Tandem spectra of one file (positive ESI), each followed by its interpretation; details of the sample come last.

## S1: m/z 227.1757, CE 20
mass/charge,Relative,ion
55.0558,0.165,
62.9797,0.225,
73.0643,0.088,C4H9O+
84.0792,0.155,
94.0650,0.077,C6H8N+
96.0820,0.130,
100.1121,1.000,C6H14N+
110.0594,0.117,C6H8NO+
209.1661,0.313,
Assignment: Tentative composition C12H23N2O2+. A better scan would help confirm this. Eluted at 405 s.

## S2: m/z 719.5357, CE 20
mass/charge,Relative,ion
59.0610,1.000,C2H7N2+
269.1704,0.076,
304.2713,0.065,
338.2722,0.055,
719.5399,0.044,C38H76N2O8P+ (precursor)
Assignment: Tentative composition C38H76N2O8P+. Another ion of the same compound would help confirm this. Eluted at 406 s.

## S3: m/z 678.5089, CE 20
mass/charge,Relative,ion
57.0698,0.081,C4H9+
59.0592,0.086,
89.0595,0.066,
311.2534,0.069,
313.2740,0.111,C19H37O3+
387.0999,0.073,
549.4871,1.000,C35H65O4+
549.8507,0.044,
550.4924,0.060,
Assignment: C36H73NO8P+; most likely C36H69O8P as [M+NH4]+. No structure assigned. Eluted at 407 s.
Chance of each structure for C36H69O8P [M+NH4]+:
- CCCCCCC=CCCCCCCCC(=O)OC(COC(=O)CCCCCCCCCCCCCCC)COP(=O)(O)OC (0.30)
- something else (0.70)

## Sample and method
Source given for the study: Mesocricetus auratus
MS platform: Agilent 6545 QTOF
Sample metadata: material: Brain; chromatography: Reversed phase; Agilent InfinityLab Poroshell 120 EC-C18 (100 x 3mm,2.7um)
Dataset: Advanced Lipidomics Using UHPLC-ESI-QTOF-MS/MS Reveals Novel Lipids in Hibernating Syrian Hamsters
Repository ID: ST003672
